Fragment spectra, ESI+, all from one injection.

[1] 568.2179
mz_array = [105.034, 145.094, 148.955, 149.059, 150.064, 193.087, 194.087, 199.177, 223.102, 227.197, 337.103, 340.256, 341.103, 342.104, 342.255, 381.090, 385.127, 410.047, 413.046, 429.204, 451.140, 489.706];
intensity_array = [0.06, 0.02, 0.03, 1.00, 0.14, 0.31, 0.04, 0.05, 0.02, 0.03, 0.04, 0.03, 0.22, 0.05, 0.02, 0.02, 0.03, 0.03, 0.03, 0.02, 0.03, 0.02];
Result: C30H34NO10+; most likely C30H30O10 as [M+NH4]+. No structure assigned. A better scan would help confirm this. Confidence 0.92. Retention 354 s.
Peak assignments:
- 341.103: C19H17O6+
- 149.059: C9H9O2+
Candidates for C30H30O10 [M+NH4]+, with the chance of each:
- 0.17 O=C(OCCOCCOC(=O)c1ccccc1C(=O)OCCOCCOC(=O)c1ccccc1)c1ccccc1 (in silico)
- 0.83 not listed

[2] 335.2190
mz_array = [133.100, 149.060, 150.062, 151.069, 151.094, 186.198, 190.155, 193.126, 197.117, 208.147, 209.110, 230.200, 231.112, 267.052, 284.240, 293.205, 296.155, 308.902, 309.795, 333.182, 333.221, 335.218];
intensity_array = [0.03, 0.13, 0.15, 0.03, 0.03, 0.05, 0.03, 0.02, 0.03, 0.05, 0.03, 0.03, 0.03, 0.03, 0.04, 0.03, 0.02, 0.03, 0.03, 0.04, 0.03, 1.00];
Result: Ion formula probably C18H32NaO4+. A better scan would help confirm this. Retention 356 s.

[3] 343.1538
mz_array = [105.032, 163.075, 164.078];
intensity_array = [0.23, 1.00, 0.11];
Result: [M+H]+ of C20H22O5; probably Di(propylene glycol) dibenzoate, CC(COCC(C)OC(=O)c1ccccc1)OC(=O)c1ccccc1 or a near isomer. Confidence 0.84. Retention 357 s.
Peak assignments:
- 163.075: C10H11O2+
Candidates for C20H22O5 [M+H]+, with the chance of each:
- 0.34 Di(propylene glycol) dibenzoate, CC(COCC(C)OC(=O)c1ccccc1)OC(=O)c1ccccc1
- 0.11 2-(2-benzoyloxypropoxy)propyl benzoate, CC(COC(=O)c1ccccc1)OCC(C)OC(=O)c1ccccc1
- 0.10 3-(3-benzoyloxypropoxy)propyl benzoate, O=C(OCCCOCCCOC(=O)c1ccccc1)c1ccccc1
- 0.09 2-(1-benzoyloxypropan-2-yloxy)propyl benzoate, CC(COC(=O)c1ccccc1)OC(C)COC(=O)c1ccccc1
- 0.36 not listed

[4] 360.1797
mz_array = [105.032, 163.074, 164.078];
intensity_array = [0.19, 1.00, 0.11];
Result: [M+NH4]+ of C20H22O5; best candidate, uncertain: Di(propylene glycol) dibenzoate, CC(COCC(C)OC(=O)c1ccccc1)OC(=O)c1ccccc1. Class: Benzene and substituted derivatives. Confidence 0.51. Retention 357 s.
Peak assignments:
- 163.074: C10H11O2+
- 105.032: C7H5O+
Candidates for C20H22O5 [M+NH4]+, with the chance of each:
- 0.51 Di(propylene glycol) dibenzoate, CC(COCC(C)OC(=O)c1ccccc1)OC(=O)c1ccccc1
- 0.14 2-(2-benzoyloxypropoxy)propyl benzoate, CC(COC(=O)c1ccccc1)OCC(C)OC(=O)c1ccccc1
- 0.06 2-(1-benzoyloxypropan-2-yloxy)propyl benzoate, CC(COC(=O)c1ccccc1)OC(C)COC(=O)c1ccccc1
- 0.04 3-(3-benzoyloxypropoxy)propyl benzoate, O=C(OCCCOCCCOC(=O)c1ccccc1)c1ccccc1
- 0.25 not listed

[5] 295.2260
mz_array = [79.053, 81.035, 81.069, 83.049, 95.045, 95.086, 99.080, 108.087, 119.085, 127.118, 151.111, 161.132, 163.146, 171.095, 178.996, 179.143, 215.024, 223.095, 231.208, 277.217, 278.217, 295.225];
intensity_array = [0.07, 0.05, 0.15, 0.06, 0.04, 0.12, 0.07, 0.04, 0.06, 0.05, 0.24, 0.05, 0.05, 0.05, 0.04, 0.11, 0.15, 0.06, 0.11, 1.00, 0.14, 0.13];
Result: The ion is C18H31O3+. Confidence 1.00. Retention 360 s.
Peak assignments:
- 277.217: C18H29O2+
- 179.143: C12H19O+
- 161.132: C12H17+
- 151.111: C10H15O+
- 119.085: C9H11+
- 99.080: C6H11O+
- 95.086: C7H11+
- 83.049: C5H7O+
- 81.069: C6H9+

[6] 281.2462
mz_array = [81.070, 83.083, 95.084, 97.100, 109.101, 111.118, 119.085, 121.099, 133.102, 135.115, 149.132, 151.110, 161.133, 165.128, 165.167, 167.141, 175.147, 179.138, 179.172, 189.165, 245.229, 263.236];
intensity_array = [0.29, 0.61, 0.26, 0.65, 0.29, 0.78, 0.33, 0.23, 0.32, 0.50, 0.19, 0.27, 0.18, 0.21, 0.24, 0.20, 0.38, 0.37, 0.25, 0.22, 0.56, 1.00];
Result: The ion is C18H33O2+. A better scan would help confirm this. Retention 363 s.

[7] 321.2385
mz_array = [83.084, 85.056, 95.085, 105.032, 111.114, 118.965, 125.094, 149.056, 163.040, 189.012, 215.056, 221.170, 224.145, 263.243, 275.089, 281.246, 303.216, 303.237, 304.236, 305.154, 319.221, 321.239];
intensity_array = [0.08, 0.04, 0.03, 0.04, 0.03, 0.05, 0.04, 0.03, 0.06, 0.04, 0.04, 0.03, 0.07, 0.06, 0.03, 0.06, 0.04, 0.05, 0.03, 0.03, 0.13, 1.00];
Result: Ion formula probably C18H34NaO3+. A better scan would help confirm this. Retention 365 s.

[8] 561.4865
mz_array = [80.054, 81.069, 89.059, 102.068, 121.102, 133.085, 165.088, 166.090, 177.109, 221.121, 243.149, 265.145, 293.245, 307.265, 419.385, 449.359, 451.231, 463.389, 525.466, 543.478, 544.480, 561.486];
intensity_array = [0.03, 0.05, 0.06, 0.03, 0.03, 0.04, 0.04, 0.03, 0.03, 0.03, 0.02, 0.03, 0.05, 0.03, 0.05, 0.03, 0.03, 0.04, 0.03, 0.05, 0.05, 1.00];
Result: Ion formula probably C36H65O4+. Retention 365 s.

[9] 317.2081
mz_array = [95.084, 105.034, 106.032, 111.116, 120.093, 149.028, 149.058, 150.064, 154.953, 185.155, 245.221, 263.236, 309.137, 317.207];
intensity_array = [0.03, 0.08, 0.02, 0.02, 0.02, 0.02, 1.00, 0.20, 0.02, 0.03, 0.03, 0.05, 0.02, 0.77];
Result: Ion formula probably C18H30NaO3+. A better scan would help confirm this. Retention 366 s.

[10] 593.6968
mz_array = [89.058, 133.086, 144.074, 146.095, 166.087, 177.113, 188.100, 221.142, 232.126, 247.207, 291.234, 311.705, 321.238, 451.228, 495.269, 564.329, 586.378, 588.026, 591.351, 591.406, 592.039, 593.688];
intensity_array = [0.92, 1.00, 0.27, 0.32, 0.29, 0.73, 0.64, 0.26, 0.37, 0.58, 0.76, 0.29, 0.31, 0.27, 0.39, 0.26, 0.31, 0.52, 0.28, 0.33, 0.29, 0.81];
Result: Low-mass fragments fit 166.087 C9H12NO2+. Retention 366 s.

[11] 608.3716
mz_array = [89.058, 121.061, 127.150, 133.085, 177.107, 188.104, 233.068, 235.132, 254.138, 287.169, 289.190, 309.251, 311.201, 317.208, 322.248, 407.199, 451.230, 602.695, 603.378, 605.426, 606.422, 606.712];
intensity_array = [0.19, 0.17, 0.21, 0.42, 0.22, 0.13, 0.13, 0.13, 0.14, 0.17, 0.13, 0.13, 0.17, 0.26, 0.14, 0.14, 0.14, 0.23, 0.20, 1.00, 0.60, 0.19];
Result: No confident match or formula. Retention 366 s.

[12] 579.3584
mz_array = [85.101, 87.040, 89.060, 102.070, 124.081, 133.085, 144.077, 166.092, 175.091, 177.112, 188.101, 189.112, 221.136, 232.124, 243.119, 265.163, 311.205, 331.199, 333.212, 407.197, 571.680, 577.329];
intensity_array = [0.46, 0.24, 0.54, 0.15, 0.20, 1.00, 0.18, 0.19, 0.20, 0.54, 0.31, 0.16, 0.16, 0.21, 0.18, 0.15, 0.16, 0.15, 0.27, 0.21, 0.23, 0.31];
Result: Low-mass fragments fit 89.060 C4H9O2+, 85.101 C6H13+. Often a marker: 89.060 (polyethylene glycol unit); isomers are possible. Retention 366 s.

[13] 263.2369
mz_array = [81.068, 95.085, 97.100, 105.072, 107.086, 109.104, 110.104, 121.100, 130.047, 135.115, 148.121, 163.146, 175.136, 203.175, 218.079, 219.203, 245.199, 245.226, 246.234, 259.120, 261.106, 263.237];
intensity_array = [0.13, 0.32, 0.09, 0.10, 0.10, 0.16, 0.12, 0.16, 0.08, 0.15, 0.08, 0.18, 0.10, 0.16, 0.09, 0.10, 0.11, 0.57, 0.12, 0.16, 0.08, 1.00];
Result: The ion is C18H31O+. Retention 367 s.

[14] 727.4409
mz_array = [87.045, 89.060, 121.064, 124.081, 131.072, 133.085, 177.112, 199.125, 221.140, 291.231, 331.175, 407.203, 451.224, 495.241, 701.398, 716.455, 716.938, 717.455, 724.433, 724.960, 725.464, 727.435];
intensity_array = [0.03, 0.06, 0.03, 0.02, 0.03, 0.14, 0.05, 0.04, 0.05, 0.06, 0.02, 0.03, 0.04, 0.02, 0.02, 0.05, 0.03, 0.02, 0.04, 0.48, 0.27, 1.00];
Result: Low-mass fragments fit 89.060 C4H9O2+, 87.045 C4H7O2+. Retention 368 s.

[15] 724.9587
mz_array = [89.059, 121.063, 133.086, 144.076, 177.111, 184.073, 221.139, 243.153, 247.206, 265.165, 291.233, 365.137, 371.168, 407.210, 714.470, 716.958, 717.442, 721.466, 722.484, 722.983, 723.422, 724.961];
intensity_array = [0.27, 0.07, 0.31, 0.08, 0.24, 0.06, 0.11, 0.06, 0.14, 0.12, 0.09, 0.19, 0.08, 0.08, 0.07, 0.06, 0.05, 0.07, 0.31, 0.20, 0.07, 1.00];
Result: Low-mass fragments fit 144.076 C5H10N3O2+, 133.086 C6H13O3+. Often a marker: 133.086 (polyethylene glycol unit); isomers are possible. Retention 368 s.

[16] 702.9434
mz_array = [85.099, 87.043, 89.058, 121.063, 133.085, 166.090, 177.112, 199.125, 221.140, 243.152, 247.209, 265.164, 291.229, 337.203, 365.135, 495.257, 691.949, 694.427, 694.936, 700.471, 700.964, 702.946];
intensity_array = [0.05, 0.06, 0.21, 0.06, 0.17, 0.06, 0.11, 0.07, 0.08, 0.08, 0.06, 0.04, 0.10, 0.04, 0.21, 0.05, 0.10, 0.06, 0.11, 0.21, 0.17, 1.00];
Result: Low-mass fragments fit 87.043 C4H7O2+. Retention 369 s.

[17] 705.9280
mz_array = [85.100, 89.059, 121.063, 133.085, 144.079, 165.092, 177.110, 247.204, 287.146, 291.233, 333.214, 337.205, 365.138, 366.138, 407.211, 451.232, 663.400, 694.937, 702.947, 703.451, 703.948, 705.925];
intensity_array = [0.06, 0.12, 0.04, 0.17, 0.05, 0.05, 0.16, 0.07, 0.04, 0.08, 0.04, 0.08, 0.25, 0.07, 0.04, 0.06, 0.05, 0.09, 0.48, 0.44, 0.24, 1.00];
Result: Low-mass fragments fit 89.059 C4H9O2+, 85.100 C6H13+. Often a marker: 89.059 (polyethylene glycol unit); isomers are possible. Retention 369 s.

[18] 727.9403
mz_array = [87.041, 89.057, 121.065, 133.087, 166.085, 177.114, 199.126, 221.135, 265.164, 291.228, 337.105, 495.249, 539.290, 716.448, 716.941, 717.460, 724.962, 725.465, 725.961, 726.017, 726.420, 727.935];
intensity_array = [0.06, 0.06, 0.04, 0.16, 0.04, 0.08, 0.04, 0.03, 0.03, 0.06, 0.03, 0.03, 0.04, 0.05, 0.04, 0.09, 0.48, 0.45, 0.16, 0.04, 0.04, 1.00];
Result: Low-mass fragments fit 133.087 C6H13O3+. Often a marker: 133.087 (polyethylene glycol unit); isomers are possible. Retention 369 s.

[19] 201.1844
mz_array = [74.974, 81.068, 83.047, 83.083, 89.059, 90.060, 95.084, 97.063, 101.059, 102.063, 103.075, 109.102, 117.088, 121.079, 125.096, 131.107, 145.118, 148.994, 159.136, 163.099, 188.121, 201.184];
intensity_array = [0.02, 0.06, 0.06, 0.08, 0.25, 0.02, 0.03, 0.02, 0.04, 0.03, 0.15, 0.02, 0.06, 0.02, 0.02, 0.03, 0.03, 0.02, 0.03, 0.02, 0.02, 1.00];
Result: The ion is C12H25O2+. Class: Fatty Acyls. A better scan would help confirm this. Confidence 0.98. Retention 370 s.
Peak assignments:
- 201.184: precursor
- 131.107: C7H15O2+
- 103.075: C5H11O2+
- 101.059: C5H9O2+

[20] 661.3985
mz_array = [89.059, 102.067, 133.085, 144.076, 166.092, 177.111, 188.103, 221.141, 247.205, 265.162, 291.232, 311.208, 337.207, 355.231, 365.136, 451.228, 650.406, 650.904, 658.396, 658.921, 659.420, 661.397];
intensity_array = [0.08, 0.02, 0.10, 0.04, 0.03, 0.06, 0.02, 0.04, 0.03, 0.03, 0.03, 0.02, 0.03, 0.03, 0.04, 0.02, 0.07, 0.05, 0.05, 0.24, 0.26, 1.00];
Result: Low-mass fragments fit 144.076 C5H10N3O2+. Retention 370 s.

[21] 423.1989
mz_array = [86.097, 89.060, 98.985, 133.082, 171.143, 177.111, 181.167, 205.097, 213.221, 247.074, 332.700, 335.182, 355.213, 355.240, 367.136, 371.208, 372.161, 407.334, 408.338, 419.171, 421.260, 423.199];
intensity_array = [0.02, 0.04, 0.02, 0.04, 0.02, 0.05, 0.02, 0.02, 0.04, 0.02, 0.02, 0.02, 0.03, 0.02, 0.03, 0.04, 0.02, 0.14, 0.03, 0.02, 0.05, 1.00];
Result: Precursor loses C4H8 to 367.136. Low-mass fragments fit 89.060 C4H9O2+. Often a marker: 89.060 (polyethylene glycol unit); isomers are possible. Retention 371 s.

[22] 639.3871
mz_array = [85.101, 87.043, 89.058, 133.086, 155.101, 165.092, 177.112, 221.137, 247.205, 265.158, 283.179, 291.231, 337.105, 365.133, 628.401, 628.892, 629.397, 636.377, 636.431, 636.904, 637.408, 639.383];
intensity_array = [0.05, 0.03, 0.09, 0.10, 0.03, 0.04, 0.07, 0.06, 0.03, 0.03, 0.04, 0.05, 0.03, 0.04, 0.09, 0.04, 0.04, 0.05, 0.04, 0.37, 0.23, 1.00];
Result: Low-mass fragments fit 133.086 C6H13O3+, 85.101 C6H13+. Often a marker: 133.086 (polyethylene glycol unit); isomers are possible. Retention 371 s.

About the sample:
Organism or sample type: Homo sapiens
Instrument: maXis
Material: feces
Project: Danone fermentation study
Tags: fecal, fermentation, fermented foods
Accession: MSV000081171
